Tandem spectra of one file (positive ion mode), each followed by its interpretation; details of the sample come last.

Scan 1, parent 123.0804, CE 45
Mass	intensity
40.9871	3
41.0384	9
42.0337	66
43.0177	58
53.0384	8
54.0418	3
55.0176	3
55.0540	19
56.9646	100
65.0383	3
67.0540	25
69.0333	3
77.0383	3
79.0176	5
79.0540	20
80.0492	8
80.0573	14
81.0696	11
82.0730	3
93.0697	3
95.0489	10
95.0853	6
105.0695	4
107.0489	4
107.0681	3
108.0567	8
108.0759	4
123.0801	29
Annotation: Ion C8H11O+, likely [M+H]+ of C8H10O; structure open. tR 11.6 min.

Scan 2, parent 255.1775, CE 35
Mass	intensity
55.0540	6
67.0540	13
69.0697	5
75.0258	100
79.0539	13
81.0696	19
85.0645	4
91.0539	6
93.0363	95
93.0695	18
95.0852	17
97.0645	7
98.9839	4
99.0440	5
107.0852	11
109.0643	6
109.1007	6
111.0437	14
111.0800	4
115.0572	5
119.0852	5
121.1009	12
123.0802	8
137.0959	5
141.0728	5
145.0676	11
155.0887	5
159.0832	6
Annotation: Ranked ion formulas (unconfirmed): C15H27OS+ 0.73. Under C15H27OS+: fragment formulas: 159.0832 C8H15OS+, 155.0887 C9H15S+, 145.0676 C7H13OS+, 141.0728 C8H13S+, 137.0959 C9H13O+, 123.0802 C8H11O+, 121.1009 C9H13+, 119.0852 C9H11+, 115.0572 C6H11S+, 109.1007 C8H13+, 109.0643 C7H9O+, 107.0852 C8H11+, 97.0645 C6H9O+, 95.0852 C7H11+, 93.0695 C7H9+, 93.0363 C3H9OS+, 91.0539 C7H7+, 85.0645 C5H9O+, 81.0696 C6H9+, 79.0539 C6H7+, 75.0258 C3H7S+, 69.0697 C5H9+, 67.0540 C5H7+, 55.0540 C4H7+. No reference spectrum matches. tR 11.6 min.

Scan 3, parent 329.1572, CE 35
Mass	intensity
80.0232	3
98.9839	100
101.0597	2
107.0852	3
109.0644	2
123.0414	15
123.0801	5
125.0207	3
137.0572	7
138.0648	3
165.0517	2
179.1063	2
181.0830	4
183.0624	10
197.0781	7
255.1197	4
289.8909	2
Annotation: By mass alone: 123.0801 C8H11O+. Ranked ion formulas (unconfirmed): C14H26NaO7+ 0.28. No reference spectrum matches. tR 11.6 min.

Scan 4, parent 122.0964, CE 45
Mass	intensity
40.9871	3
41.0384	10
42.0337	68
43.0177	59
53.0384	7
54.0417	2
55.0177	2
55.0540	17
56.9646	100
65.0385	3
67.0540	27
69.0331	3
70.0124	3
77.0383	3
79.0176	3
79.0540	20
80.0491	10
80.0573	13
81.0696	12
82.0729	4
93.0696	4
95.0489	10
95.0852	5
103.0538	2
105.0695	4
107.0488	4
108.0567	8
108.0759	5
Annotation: Ion formula probably C8H12N+. Much of the strong signal is not assigned to this ion. tR 11.6 min.

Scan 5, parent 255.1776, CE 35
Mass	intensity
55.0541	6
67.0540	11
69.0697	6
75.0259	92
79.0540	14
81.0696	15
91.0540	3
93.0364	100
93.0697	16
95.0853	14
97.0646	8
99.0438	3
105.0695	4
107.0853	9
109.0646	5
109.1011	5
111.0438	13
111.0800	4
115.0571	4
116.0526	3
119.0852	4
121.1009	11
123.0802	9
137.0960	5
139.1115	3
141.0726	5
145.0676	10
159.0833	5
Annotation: Ranked ion formulas (unconfirmed): C15H27OS+ 0.81. Under C15H27OS+: main product ions: 159.0833 C8H15OS+, 145.0676 C7H13OS+, 141.0726 C8H13S+, 137.0960 C9H13O+, 123.0802 C8H11O+, 121.1009 C9H13+, 115.0571 C6H11S+, 109.1011 C8H13+, 109.0646 C7H9O+, 107.0853 C8H11+, 105.0695 C8H9+, 97.0646 C6H9O+, 95.0853 C7H11+, 93.0697 C7H9+, 93.0364 C3H9OS+, 81.0696 C6H9+, 79.0540 C6H7+, 75.0259 C3H7S+, 69.0697 C5H9+, 67.0540 C5H7+, 55.0541 C4H7+. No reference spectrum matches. tR 11.7 min.

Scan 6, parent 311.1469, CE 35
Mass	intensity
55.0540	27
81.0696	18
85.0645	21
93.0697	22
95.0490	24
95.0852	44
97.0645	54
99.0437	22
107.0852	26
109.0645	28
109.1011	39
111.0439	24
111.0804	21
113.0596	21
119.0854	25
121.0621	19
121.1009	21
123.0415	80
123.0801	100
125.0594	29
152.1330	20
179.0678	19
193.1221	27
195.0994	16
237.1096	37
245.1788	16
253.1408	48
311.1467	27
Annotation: Ion formula probably C14H24NaO6+. The call may need more than this one scan. The spectrum may be mixed. tR 11.7 min.
Fragment ions: 311.1467 = C14H24NaO6+ (precursor); 253.1408 = C12H22NaO4+; 237.1096 = C11H18NaO4+; 195.0994 = C9H16NaO3+; 193.1221 = C12H17O2+; 179.0678 = C8H12NaO3+; 125.0594 = C7H9O2+; 123.0801 = C8H11O+; 123.0415 = C5H8NaO2+; 121.1009 = C9H13+; 121.0621 = C6H10NaO+; 119.0854 = C9H11+; 113.0596 = C6H9O2+; 111.0804 = C7H11O+; 111.0439 = C6H7O2+; 109.1011 = C8H13+; 109.0645 = C7H9O+; 107.0852 = C8H11+; 99.0437 = C5H7O2+; 97.0645 = C6H9O+; 95.0852 = C7H11+; 95.0490 = C6H7O+; 93.0697 = C7H9+; 85.0645 = C5H9O+; 81.0696 = C6H9+; 55.0540 = C4H7+

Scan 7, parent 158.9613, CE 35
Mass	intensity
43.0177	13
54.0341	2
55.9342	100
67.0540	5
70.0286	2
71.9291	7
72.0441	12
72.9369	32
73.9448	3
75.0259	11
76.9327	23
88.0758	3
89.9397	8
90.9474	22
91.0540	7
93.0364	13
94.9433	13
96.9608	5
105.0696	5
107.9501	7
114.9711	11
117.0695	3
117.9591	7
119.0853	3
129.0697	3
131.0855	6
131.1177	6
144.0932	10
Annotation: Likely iron adduct ion: FeC3H5NO3+. tR 11.6 min.

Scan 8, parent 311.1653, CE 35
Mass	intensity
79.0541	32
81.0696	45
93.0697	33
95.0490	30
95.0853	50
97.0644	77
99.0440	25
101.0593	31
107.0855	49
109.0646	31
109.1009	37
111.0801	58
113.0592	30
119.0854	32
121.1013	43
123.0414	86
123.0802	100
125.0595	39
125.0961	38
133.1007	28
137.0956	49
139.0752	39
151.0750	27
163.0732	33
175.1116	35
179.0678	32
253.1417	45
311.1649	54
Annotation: By mass alone: 151.0750 C9H11O2+, 139.0752 C8H11O2+, 137.0956 C9H13O+, 133.1007 C10H13+, 125.0961 C8H13O+, 125.0595 C7H9O2+, 123.0802 C8H11O+, 121.1013 C9H13+, 119.0854 C9H11+, 113.0592 C6H9O2+, 111.0801 C7H11O+, 109.1009 C8H13+, 109.0646 C7H9O+, 107.0855 C8H11+, 101.0593 C5H9O2+, 99.0440 C5H7O2+, 97.0644 C6H9O+, 95.0853 C7H11+, 95.0490 C6H7O+, 93.0697 C7H9+, 81.0696 C6H9+, 79.0541 C6H7+. Formula: undetermined. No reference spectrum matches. The spectrum may be mixed. tR 11.6 min.

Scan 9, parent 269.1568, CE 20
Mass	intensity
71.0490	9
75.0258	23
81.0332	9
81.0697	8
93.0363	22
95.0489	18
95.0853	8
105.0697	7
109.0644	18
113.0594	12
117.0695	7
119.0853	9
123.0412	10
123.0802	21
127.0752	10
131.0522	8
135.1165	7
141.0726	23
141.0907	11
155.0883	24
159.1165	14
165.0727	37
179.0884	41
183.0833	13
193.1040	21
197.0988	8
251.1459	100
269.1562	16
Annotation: Neutral losses: H2O to 251.1459. Ranked ion formulas (unconfirmed): C15H25O2S+ 0.87. Under C15H25O2S+: main product ions: 251.1459 C15H23OS+, 197.0988 C11H17OS+, 193.1040 C12H17S+, 183.0833 C10H15OS+, 179.0884 C11H15S+, 165.0727 C10H13S+, 159.1165 C12H15+, 155.0883 C9H15S+, 141.0907 C8H13O2+, 141.0726 C8H13S+, 135.1165 C10H15+, 131.0522 C6H11OS+, 127.0752 C7H11O2+, 123.0802 C8H11O+, 119.0853 C9H11+, 117.0695 C9H9+, 113.0594 C6H9O2+, 109.0644 C7H9O+, 105.0697 C8H9+, 95.0853 C7H11+, 95.0489 C6H7O+, 93.0363 C3H9OS+, 81.0697 C6H9+, 81.0332 C5H5O+, 75.0258 C3H7S+, 71.0490 C4H7O+. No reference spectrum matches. tR 11.6 min.

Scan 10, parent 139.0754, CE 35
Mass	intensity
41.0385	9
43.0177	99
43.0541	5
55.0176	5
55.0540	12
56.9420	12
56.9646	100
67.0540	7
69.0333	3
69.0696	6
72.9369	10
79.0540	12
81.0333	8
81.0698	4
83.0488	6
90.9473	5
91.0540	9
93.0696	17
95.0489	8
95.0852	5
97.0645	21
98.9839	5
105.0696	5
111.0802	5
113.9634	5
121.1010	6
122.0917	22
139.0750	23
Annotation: Ion C8H11O2+, likely [M+H]+ of C8H10O2; structure open. The spectrum may be mixed. tR 11.5 min.
Fragment ions: 139.0750 = C8H11O2+ (precursor); 111.0802 = C7H11O+; 97.0645 = C6H9O+; 95.0852 = C7H11+; 95.0489 = C6H7O+; 93.0696 = C7H9+; 91.0540 = C7H7+; 83.0488 = C5H7O+; 81.0333 = C5H5O+; 79.0540 = C6H7+; 69.0696 = C5H9+; 67.0540 = C5H7+; 55.0540 = C4H7+; 55.0176 = C3H3O+; 43.0541 = C3H7+; 43.0177 = C2H3O+; 41.0385 = C3H5+
Ranked candidates for C8H10O2 [M+H]+: 3-Acetyl-2,5-dimethylfuran, CC(=O)c1cc(C)oc1C 0.36; 2-Acetyl-3,5-dimethylfuran, CC(=O)c1oc(C)cc1C 0.04; 1-(4-methylfuran-2-yl)propan-2-one, CC(=O)Cc1cc(C)co1 0.03; other 0.57

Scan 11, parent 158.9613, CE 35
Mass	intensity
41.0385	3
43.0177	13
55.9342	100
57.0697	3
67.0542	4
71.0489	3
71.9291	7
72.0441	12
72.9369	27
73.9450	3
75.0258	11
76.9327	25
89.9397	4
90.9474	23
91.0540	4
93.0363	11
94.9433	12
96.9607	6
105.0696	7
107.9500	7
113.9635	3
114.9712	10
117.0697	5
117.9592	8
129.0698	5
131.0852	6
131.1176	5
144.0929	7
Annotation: Likely iron adduct ion: FeC3H5NO3+. tR 11.7 min.

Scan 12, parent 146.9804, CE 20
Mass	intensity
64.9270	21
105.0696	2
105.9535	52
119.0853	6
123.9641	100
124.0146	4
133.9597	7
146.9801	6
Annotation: Likely inorganic or metal-containing ion. tR 11.7 min.

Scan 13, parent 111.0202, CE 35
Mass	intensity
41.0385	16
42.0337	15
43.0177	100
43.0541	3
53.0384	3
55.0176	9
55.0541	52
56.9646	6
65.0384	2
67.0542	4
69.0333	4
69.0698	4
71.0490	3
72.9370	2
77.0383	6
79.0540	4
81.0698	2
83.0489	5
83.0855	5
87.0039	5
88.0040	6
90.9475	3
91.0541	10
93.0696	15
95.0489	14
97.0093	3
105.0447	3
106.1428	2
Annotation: By mass alone: 55.0176 C3H3O+, 43.0177 C2H3O+. Formula: undetermined. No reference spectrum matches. tR 11.5 min.

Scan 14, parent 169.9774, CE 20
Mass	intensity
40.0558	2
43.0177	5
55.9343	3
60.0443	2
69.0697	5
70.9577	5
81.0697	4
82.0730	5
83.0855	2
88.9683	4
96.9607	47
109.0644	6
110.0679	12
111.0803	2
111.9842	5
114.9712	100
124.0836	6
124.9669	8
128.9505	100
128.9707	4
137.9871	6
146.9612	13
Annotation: Likely inorganic or metal-containing ion. tR 11.7 min.

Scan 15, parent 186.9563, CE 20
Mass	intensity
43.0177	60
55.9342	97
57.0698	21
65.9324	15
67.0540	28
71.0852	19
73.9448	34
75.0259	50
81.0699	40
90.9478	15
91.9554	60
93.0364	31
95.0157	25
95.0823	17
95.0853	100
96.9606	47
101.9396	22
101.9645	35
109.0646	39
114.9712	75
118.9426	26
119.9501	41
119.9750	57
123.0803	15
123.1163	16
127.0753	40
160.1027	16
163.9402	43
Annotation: Likely iron adduct ion: FeC4H5NO4+. tR 11.6 min.

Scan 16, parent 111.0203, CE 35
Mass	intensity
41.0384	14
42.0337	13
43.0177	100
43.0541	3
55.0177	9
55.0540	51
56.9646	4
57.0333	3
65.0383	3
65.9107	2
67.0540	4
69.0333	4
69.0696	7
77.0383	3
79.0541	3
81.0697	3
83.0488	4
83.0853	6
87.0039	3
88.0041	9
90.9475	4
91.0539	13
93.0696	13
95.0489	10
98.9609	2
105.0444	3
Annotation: By mass alone: 55.0177 C3H3O+, 43.0177 C2H3O+. Formula: undetermined. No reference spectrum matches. tR 11.6 min.

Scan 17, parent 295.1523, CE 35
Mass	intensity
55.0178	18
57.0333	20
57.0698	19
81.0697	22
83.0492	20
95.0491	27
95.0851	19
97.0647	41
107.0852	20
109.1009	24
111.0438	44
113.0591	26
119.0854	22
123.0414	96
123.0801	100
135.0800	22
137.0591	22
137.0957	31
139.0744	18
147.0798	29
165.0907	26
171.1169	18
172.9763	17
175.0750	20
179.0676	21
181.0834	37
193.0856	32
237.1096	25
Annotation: Ion formula probably C14H24NaO5+. A better scan would help confirm this. tR 11.6 min.
Fragment ions: 237.1096 = C11H18NaO4+; 193.0856 = C11H13O3+; 181.0834 = C8H14NaO3+; 179.0676 = C8H12NaO3+; 175.0750 = C11H11O2+; 171.1169 = C13H15+; 165.0907 = C10H13O2+; 147.0798 = C10H11O+; 139.0744 = C8H11O2+; 137.0957 = C9H13O+; 137.0591 = C8H9O2+; 135.0800 = C9H11O+; 123.0801 = C8H11O+; 123.0414 = C5H8NaO2+; 119.0854 = C9H11+; 113.0591 = C6H9O2+; 111.0438 = C6H7O2+; 109.1009 = C8H13+; 107.0852 = C8H11+; 97.0647 = C6H9O+; 95.0851 = C7H11+; 95.0491 = C6H7O+; 83.0492 = C5H7O+; 81.0697 = C6H9+; 57.0698 = C4H9+; 57.0333 = C3H5O+; 55.0178 = C3H3O+

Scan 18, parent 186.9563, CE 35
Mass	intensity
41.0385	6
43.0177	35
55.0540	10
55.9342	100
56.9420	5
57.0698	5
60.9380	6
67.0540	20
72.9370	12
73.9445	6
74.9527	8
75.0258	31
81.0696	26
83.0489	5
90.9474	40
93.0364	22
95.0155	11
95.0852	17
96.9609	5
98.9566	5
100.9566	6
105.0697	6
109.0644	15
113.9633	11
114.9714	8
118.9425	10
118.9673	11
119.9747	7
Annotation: Likely iron adduct ion: FeC4H5NO4+. tR 11.6 min.

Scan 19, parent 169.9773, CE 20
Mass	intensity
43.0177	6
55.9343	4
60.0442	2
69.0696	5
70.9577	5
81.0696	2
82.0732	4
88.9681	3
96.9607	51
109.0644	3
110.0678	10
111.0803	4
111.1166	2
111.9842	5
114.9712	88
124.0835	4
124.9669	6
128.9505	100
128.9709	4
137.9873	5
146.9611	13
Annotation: Likely inorganic or metal-containing ion. tR 11.6 min.

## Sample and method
Source: Homo sapiens
Acquired on: Thermo Orbitrap Fusion Lumos Tribrid
Health: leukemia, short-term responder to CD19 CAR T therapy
Treatment: untreated control
Method: reversed-phase positive mode
Material: CAR-T cells
Project: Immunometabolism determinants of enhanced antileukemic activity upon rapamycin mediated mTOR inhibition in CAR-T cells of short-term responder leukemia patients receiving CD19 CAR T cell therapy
